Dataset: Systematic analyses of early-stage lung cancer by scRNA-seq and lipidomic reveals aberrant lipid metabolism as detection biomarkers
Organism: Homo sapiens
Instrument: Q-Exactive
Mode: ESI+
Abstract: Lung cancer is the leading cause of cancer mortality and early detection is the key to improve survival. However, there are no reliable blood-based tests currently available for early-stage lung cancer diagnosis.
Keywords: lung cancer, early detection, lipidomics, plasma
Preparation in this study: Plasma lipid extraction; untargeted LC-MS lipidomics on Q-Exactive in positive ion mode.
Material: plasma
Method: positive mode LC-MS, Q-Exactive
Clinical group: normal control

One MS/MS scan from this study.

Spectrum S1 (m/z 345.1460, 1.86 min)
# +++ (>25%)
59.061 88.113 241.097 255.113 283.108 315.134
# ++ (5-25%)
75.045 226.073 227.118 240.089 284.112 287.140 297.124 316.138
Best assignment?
Low-mass fragments fit 88.113 C5H14N+, 75.045 C3H7O2+, 59.061 C2H7N2+. Tentative formulas, best first: C18H21N2O5+ 0.15. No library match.
